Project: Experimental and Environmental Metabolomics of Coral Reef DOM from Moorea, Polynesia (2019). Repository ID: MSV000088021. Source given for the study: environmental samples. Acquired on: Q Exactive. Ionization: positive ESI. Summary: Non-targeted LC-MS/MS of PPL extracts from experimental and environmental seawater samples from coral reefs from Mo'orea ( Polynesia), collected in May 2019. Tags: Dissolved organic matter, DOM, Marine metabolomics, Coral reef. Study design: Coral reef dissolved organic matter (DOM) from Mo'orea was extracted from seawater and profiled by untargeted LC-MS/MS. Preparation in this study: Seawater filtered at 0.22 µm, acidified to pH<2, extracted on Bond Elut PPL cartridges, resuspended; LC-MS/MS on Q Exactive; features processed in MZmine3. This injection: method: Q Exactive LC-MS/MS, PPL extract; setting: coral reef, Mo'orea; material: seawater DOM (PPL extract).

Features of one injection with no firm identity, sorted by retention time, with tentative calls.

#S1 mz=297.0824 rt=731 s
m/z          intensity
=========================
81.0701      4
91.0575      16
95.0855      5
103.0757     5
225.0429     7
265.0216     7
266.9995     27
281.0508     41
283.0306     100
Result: Reads as iron adduct ion (FeC10H25O4S+).

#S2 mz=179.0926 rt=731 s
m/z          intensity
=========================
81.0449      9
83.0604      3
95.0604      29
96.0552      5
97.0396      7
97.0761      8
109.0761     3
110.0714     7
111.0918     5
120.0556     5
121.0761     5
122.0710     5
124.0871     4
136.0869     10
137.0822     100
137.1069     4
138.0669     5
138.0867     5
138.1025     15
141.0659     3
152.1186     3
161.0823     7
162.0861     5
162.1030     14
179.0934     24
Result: C8H11N4O+; most likely C8H10N4O as [M+H]+. No structure assigned.
Annotated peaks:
m/z 81.0449 C4H5N2+ loss of C4H6N2O
m/z 95.0604 C5H7N2+ loss of C3H4N2O
m/z 96.0552 C4H6N3+ loss of C4H5NO
m/z 97.0396 C4H5N2O+ loss of C4H6N2
m/z 97.0761 C5H9N2+ loss of C3H2N2O
m/z 110.0714 C5H8N3+ loss of C3H3NO
m/z 111.0918 C6H11N2+ loss of C2N2O
m/z 120.0556 C6H6N3+ loss of C2H5NO
m/z 121.0761 C7H9N2+ loss of CH2N2O
m/z 122.0710 C6H8N3+ loss of C2H3NO
m/z 124.0871 C6H10N3+ loss of C2HNO
m/z 136.0869 C7H10N3+ loss of HNCO
m/z 137.0822 C6H9N4+ loss of C2H2O
m/z 138.0669 C6H8N3O+ loss of C2H3N
m/z 161.0823 C8H9N4+ loss of H2O
m/z 179.0934 C8H11N4O+ (precursor)

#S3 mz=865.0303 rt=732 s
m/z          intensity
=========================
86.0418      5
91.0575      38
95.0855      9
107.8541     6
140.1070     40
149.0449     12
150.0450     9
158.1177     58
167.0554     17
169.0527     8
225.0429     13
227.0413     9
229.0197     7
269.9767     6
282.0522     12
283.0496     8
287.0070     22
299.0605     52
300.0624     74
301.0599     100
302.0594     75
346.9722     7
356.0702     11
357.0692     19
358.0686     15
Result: Small ions: 158.1177 C8H16NO2+, 149.0449 C5H9O5+, 140.1070 C8H14NO+, 95.0855 C7H11+. No confident formula. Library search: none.

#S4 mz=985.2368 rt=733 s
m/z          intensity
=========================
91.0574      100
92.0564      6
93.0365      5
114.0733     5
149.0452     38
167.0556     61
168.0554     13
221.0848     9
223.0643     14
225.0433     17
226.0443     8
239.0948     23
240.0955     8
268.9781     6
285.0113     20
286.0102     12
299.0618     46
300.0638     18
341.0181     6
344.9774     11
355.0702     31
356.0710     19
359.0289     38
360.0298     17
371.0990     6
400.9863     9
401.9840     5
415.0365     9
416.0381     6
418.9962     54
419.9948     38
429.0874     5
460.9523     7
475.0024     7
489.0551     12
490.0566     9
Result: Likely siloxane background ion.

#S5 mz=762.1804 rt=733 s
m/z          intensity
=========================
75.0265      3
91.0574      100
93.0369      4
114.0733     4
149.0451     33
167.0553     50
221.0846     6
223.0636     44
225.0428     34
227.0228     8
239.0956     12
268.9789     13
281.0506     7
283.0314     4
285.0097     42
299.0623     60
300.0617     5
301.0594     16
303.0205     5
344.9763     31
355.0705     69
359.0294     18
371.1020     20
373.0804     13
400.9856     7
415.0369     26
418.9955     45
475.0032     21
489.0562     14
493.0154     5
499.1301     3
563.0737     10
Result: Likely siloxane background ion.

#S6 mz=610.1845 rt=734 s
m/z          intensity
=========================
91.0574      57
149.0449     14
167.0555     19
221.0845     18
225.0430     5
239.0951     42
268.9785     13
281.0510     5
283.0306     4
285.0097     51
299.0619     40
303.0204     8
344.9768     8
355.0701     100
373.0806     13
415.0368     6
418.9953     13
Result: Likely siloxane background ion.

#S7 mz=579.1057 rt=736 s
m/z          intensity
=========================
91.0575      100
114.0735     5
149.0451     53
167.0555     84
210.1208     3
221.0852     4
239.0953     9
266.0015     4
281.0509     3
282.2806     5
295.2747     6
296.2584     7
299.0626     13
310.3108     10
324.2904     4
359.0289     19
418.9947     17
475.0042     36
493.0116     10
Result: Likely siloxane background ion.

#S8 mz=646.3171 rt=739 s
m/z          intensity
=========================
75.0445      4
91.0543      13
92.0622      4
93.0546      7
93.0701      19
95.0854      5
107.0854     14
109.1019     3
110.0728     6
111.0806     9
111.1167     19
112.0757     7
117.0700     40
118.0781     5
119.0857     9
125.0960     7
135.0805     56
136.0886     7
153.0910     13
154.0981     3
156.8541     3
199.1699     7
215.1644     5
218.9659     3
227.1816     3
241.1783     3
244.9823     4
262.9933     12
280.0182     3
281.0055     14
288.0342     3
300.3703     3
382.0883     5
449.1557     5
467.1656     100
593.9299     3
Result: Small ions: 135.0805 C9H11O+, 125.0960 C8H13O+, 119.0857 C9H11+, 117.0700 C9H9+, 112.0757 C6H10NO+, 111.1167 C8H15+, 111.0806 C7H11O+, 107.0854 C8H11+, 95.0854 C7H11+, 93.0701 C7H9+, 93.0546 C3H9O3+, 91.0543 C7H7+. No confident formula. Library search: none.

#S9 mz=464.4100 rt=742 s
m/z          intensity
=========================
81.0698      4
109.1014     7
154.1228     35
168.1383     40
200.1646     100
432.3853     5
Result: C29H54NO3+; most likely C29H53NO3 as [M+H]+. No structure assigned.
Annotated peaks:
m/z 109.1014 C8H13+
m/z 154.1228 C9H16NO+
m/z 168.1383 C10H18NO+
m/z 200.1646 C11H22NO2+

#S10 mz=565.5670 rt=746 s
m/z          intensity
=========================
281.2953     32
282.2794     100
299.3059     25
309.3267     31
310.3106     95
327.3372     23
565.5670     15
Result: Likely N-[2-(hexadecanoylamino)ethyl]octadecanamide, CCCCCCCCCCCCCCCCCC(=O)NCCNC(=O)CCCCCCCCCCCCCCC or a close isomer (C36H72N2O2, [M+H]+). Class: Fatty Acyls.
Possible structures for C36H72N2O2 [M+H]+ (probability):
N-[2-(hexadecanoylamino)ethyl]octadecanamide, CCCCCCCCCCCCCCCCCC(=O)NCCNC(=O)CCCCCCCCCCCCCCC, p=0.73
other, p=0.27
Annotated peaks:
m/z 281.2953 C18H37N2+
m/z 282.2794 C18H36NO+
m/z 299.3059 C18H39N2O+
m/z 309.3267 C20H41N2+
m/z 310.3106 C20H40NO+
m/z 327.3372 C20H43N2O+
m/z 565.5670 C36H73N2O2+ (precursor)

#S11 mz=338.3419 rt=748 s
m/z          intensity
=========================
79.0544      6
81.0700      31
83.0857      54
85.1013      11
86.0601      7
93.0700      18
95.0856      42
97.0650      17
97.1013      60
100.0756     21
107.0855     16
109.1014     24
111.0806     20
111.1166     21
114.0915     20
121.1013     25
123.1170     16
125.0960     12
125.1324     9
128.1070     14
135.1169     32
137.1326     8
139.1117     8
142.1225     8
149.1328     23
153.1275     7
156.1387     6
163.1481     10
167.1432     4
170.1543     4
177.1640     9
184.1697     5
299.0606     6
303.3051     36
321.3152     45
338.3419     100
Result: C22H44NO+; most likely C22H43NO as [M+H]+. No structure assigned. Class: Fatty Acyls.
Annotated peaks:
m/z 79.0544 C6H7+
m/z 81.0700 C6H9+
m/z 83.0857 C6H11+
m/z 85.1013 C6H13+
m/z 86.0601 C4H8NO+
m/z 93.0700 C7H9+
m/z 95.0856 C7H11+
m/z 97.0650 C6H9O+
m/z 97.1013 C7H13+
m/z 100.0756 C5H10NO+
m/z 107.0855 C8H11+
m/z 109.1014 C8H13+
m/z 111.0806 C7H11O+
m/z 111.1166 C8H15+
m/z 114.0915 C6H12NO+
m/z 121.1013 C9H13+
m/z 123.1170 C9H15+
m/z 125.0960 C8H13O+
m/z 125.1324 C9H17+
m/z 128.1070 C7H14NO+
m/z 135.1169 C10H15+
m/z 137.1326 C10H17+
m/z 139.1117 C9H15O+
m/z 142.1225 C8H16NO+
m/z 149.1328 C11H17+
m/z 153.1275 C10H17O+
m/z 156.1387 C9H18NO+
m/z 163.1481 C12H19+
m/z 167.1432 C11H19O+
m/z 170.1543 C10H20NO+
m/z 177.1640 C13H21+
m/z 184.1697 C11H22NO+
m/z 303.3051 C22H39+ loss of H2O + NH3
m/z 321.3152 C22H41O+ loss of NH3
m/z 338.3419 C22H44NO+ (precursor)

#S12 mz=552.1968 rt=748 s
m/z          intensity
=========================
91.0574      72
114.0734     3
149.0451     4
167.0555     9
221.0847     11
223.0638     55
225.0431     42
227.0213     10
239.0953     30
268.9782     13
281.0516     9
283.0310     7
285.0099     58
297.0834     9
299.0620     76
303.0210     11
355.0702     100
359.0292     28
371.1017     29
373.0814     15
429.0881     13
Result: Likely siloxane background ion.

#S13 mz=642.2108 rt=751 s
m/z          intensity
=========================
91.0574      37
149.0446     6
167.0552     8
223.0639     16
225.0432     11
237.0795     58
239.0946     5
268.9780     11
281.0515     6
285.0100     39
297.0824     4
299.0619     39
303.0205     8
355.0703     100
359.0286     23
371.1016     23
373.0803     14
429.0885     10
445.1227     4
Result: Likely siloxane background ion.

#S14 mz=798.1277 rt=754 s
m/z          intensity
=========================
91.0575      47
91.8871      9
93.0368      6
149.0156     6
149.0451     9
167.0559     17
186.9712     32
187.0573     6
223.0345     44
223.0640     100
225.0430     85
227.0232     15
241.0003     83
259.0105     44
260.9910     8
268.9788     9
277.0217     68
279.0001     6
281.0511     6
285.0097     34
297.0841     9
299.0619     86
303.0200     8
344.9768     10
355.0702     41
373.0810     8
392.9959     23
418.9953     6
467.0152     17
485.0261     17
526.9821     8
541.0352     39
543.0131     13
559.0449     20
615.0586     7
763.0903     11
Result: Likely siloxane background ion.

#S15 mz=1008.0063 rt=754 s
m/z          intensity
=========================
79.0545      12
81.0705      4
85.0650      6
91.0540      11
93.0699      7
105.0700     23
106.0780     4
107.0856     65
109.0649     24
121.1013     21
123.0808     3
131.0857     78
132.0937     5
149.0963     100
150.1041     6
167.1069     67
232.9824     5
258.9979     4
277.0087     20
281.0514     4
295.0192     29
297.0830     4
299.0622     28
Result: Small ions: 167.1069 C10H15O2+, 149.0963 C10H13O+, 131.0857 C10H11+, 121.1013 C9H13+, 109.0649 C7H9O+, 107.0856 C8H11+, 105.0700 C8H9+, 93.0699 C7H9+, 91.0540 C7H7+, 85.0650 C5H9O+, 79.0545 C6H7+. No confident formula. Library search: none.

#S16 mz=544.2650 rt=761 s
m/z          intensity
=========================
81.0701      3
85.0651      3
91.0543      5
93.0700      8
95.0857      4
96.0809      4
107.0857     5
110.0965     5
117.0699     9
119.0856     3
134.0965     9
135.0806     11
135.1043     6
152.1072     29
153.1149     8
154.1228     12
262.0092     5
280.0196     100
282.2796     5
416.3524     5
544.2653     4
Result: Small ions: 154.1228 C9H16NO+, 152.1072 C9H14NO+, 135.0806 C9H11O+, 134.0965 C9H12N+, 117.0699 C9H9+, 110.0965 C7H12N+, 107.0857 C8H11+, 93.0700 C7H9+. Formula candidates: C28H38N3O8+ (96% of fragment height). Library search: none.
